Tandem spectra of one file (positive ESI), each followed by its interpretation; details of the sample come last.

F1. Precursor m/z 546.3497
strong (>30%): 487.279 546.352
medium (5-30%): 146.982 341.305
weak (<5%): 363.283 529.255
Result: Probably LPC 18:0, C26H54NO7P, as [M+Na]+. Retention 142 s.
Peak formulas, by exact mass: m/z 546.352 precursor; m/z 487.279 C23H45NaO7P+ loss of C3H9N; m/z 341.305 C21H41O3+; m/z 146.982 C2H5NaO4P+

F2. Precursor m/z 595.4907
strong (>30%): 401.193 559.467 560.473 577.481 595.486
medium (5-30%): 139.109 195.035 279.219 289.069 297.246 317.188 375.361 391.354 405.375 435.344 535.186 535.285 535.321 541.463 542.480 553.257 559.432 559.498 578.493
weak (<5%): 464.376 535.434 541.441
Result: C36H67O6+; most likely C36H66O6 as [M+H]+. No structure assigned. Retention 142 s.

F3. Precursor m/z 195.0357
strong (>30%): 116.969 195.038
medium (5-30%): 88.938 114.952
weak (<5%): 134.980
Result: Likely inorganic or metal-containing ion. Retention 146 s.

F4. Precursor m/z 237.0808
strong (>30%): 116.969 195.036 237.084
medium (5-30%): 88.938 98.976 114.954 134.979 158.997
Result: Likely calcium adduct ion: CaC8H21O3S+. Retention 146 s.

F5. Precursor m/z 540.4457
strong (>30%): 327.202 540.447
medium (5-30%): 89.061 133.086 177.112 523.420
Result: C28H62NO8+; most likely C28H58O8 as [M+NH4]+. No structure assigned. Retention 150 s.
Peak formulas, by exact mass: m/z 540.447 precursor; m/z 523.420 C28H59O8+ loss of NH3; m/z 327.202 C14H31O8+
Chance of each structure for C28H58O8 [M+NH4]+: CCCCCCCCCCCCCCOCCOCCOCCOCCOCCOCCOCCO: 0.26; CCCCCCCCCCCCC(C)OCCOCCOCCOCCOCCOCCOCCO (in silico): 0.06; something else: 0.68

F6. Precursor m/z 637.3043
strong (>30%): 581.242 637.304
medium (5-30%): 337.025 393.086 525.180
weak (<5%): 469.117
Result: Tentative composition C33H51O8P2+. Another ion of the same compound would help confirm this. Retention 159 s.
Peak formulas, by exact mass: m/z 637.304 precursor; m/z 581.242 C29H43O8P2+ loss of C4H8; m/z 525.180 C25H35O8P2+; m/z 469.117 C21H27O8P2+; m/z 393.086 C15H23O8P2+

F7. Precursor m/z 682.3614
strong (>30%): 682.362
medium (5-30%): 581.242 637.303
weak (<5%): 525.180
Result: Neutral losses: C2H7N to 637.303. Candidate ion formulas, none certain: C31H56NO15+ 0.23. Retention 160 s.

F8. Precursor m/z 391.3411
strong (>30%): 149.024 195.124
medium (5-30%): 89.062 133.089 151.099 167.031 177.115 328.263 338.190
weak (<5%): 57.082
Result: Tentative composition C22H47O5+. This scan alone may not settle the call. Retention 161 s.

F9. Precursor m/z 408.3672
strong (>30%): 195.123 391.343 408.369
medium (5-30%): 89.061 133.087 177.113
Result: Tentatively 2-[2-[2-(2-tetradecoxyethoxy)ethoxy]ethoxy]ethanol, CCCCCCCCCCCCCCOCCOCCOCCOCCO or a related isomer (C22H46O5, [M+NH4]+). Class: Organooxygen compounds. Retention 162 s.
Peak formulas, by exact mass: m/z 408.369 precursor; m/z 391.343 C22H47O5+ loss of NH3; m/z 195.123 C8H19O5+
Chance of each structure for C22H46O5 [M+NH4]+: 2-[2-[2-(2-tetradecoxyethoxy)ethoxy]ethoxy]ethanol, CCCCCCCCCCCCCCOCCOCCOCCOCCO: 0.51; something else: 0.49

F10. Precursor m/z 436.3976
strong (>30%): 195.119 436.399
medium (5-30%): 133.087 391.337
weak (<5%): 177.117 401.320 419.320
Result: Tentative composition C24H54NO5+. This scan alone may not settle the call. Retention 162 s.

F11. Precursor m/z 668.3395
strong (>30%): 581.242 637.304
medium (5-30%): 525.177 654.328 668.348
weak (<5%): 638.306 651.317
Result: Candidate ion formulas, none certain: C37H50NO10+ 0.11. Retention 169 s.

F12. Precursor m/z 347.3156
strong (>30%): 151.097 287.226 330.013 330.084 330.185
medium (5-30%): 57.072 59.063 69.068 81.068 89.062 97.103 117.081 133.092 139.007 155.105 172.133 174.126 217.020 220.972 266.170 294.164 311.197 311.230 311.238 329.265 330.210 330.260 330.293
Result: Composition C20H43O4+; not identified further. This scan alone may not settle the call. Retention 170 s.

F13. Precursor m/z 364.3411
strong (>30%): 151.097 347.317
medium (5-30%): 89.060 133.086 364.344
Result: [M+NH4]+ of C20H42O4; probably 2-[2-(2-tetradecoxyethoxy)ethoxy]ethanol, CCCCCCCCCCCCCCOCCOCCOCCO or a near isomer. Retention 172 s.
Peak formulas, by exact mass: m/z 364.344 precursor; m/z 347.317 C20H43O4+ loss of NH3; m/z 151.097 C6H15O4+
Chance of each structure for C20H42O4 [M+NH4]+: 2-[2-(2-tetradecoxyethoxy)ethoxy]ethanol, CCCCCCCCCCCCCCOCCOCCOCCO: 0.72; something else: 0.28

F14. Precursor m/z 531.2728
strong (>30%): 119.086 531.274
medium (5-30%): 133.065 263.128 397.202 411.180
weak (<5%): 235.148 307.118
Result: Tentative composition C33H39O6+. Another ion of the same compound would help confirm this. Retention 172 s.
Peak formulas, by exact mass: m/z 531.274 precursor; m/z 411.180 C24H27O6+; m/z 397.202 C24H29O5+; m/z 307.118 C16H19O6+; m/z 263.128 C15H19O4+; m/z 235.148 C18H19+; m/z 133.065 C9H9O+; m/z 119.086 C9H11+

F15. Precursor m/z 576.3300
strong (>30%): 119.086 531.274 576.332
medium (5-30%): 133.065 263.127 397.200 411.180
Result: Neutral losses: C2H7N to 531.274. By mass alone: 119.086 C9H11+. Candidate ion formulas, none certain: C35H46NO6+ 0.16; C28H51NO9P+ 0.15. Retention 173 s.

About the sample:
Source: Homo sapiens
Treatment: aromatase inhibitor therapy
Material: serum
Method: positive mode
Clinical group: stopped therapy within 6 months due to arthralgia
Time: 3 months
Project: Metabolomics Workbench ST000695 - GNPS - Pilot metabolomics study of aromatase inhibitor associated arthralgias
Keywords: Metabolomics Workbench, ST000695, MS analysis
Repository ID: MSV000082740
